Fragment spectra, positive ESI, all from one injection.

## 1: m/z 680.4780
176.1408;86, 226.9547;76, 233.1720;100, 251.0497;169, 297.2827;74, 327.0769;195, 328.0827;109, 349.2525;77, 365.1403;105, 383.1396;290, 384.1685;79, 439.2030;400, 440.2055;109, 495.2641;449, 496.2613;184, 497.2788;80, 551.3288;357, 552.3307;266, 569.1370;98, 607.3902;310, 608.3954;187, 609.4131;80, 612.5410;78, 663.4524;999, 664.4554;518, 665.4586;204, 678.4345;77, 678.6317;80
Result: [M+NH4]+ of C42H63O4P, probably Tris(2,4-di-tert-butylphenyl)phosphate, CC(C)(C)c1ccc(OP(=O)(Oc2ccc(C(C)(C)C)cc2C(C)(C)C)Oc2ccc(C(C)(C)C)cc2C(C)(C)C)c(C(C)(C)C)c1. Estimated probability 0.78. RT 540 s.
Structure candidates for C42H63O4P [M+NH4]+, most likely first: Tris(2,4-di-tert-butylphenyl)phosphate, CC(C)(C)c1ccc(OP(=O)(Oc2ccc(C(C)(C)C)cc2C(C)(C)C)Oc2ccc(C(C)(C)C)cc2C(C)(C)C)c(C(C)(C)C)c1: 0.78; not listed: 0.22
Peaks: 663.4524 C42H64O4P+ (NH3 lost); 607.3902 C38H56O4P+ (C4H11N lost); 551.3288 C34H48O4P+ (C8H19N lost); 497.2788 C30H42O4P+ (C12H25N lost); 496.2613 C29H39NO4P+ (C13H28 lost); 495.2641 C30H40O4P+ (C12H27N lost); 439.2030 C26H32O4P+; 384.1685 C22H27NO3P+; 383.1396 C22H24O4P+; 327.0769 C18H16O4P+

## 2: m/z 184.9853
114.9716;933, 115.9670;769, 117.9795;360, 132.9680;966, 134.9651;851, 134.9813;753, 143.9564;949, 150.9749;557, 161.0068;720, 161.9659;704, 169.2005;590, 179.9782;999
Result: Likely inorganic or metal-containing ion. This scan alone may not settle the call. Estimated probability 0.78. RT 540 s.

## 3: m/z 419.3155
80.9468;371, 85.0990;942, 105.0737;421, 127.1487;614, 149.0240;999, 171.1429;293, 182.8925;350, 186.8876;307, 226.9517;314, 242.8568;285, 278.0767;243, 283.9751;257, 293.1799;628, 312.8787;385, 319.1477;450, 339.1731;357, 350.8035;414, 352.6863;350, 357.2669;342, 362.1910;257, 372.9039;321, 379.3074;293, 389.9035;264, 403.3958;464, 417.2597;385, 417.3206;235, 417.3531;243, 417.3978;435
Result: Best ion formula, uncertain: C26H43O4+. Some main peaks are unassigned, so the spectrum may be mixed. RT 542 s.

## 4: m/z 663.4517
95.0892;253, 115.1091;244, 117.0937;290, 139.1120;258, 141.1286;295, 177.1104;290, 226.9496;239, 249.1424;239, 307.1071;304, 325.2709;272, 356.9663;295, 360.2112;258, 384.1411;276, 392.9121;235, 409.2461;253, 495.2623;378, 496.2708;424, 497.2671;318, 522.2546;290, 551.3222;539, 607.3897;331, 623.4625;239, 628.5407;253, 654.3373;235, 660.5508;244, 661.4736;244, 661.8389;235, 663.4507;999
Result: The ion is C42H64O4P+. This scan alone may not settle the call. RT 544 s.

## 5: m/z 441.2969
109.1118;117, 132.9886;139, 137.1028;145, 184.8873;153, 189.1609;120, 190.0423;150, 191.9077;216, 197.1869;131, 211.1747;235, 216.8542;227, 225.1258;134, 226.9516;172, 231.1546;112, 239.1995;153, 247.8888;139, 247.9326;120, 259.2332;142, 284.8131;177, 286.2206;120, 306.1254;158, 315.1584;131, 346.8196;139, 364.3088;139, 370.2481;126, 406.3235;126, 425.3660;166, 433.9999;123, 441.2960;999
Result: Best ion formula, uncertain: C26H42NaO4+. This ion alone may not settle the call. Some main peaks are unassigned, so the spectrum may be mixed. RT 544 s.

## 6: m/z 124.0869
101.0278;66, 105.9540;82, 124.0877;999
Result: The ion is C6H10N3+. This scan alone may not settle the call. RT 555 s.

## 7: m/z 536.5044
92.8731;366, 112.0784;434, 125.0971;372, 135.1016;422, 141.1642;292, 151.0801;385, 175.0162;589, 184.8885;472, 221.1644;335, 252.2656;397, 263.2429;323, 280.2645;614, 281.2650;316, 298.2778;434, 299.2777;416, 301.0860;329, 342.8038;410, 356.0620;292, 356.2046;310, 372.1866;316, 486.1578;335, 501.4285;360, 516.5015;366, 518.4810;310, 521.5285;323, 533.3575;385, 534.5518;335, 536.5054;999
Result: Best ion formula, uncertain: C34H66NO3+. This scan alone may not settle the call. Some main peaks are unassigned, so the spectrum may be mixed. RT 556 s.

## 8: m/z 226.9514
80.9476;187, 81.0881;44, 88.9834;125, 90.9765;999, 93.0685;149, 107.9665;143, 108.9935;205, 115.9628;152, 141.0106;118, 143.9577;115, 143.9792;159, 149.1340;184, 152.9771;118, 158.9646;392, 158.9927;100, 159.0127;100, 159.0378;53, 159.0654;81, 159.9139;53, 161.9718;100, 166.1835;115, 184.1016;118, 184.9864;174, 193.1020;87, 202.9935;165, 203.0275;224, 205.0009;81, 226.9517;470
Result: Likely inorganic or metal-containing ion. This scan alone may not settle the call. Estimated probability 0.78. RT 557 s.

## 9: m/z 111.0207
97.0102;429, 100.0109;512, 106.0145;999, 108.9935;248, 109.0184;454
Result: Best ion formula, uncertain: C2H8O3P+. This scan alone may not settle the call. Some main peaks are unassigned, so the spectrum may be mixed. RT 558 s.

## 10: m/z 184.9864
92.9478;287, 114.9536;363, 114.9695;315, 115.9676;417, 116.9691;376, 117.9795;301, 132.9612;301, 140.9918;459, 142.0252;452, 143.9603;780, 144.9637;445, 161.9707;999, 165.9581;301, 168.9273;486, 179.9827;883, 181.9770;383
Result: Likely inorganic or metal-containing ion. This scan alone may not settle the call. Estimated probability 0.76. RT 562 s.

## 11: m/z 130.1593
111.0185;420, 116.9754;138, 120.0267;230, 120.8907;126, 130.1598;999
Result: Best ion formula, uncertain: C8H20N+. RT 563 s.

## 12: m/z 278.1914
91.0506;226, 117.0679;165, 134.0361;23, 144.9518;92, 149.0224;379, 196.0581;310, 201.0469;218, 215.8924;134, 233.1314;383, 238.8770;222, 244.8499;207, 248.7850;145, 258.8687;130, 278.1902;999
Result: Best ion formula, uncertain: C20H24N+. This scan alone may not settle the call. Some main peaks are unassigned, so the spectrum may be mixed. RT 567 s.

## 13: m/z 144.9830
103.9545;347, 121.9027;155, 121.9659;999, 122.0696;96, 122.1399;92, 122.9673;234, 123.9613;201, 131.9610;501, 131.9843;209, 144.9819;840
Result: Likely inorganic or metal-containing ion. Estimated probability 0.80. RT 574 s.

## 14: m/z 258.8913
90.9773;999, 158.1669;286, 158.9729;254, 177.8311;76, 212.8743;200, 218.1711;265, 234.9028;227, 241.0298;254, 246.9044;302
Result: Likely inorganic or metal-containing ion. This scan alone may not settle the call. Estimated probability 0.73. RT 576 s.

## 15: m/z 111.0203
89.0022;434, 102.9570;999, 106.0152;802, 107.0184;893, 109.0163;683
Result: Best ion formula, uncertain: C2H8O3P+. This scan alone may not settle the call. Some main peaks are unassigned, so the spectrum may be mixed. RT 579 s.

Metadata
Source: Homo sapiens
MS platform: maXis
Material: skin swab, Foot
Clinical group: healthy
Method: C18 positive ESI, maXis Q-TOF
Time: week 9
Treatment: personal products resumed
Title: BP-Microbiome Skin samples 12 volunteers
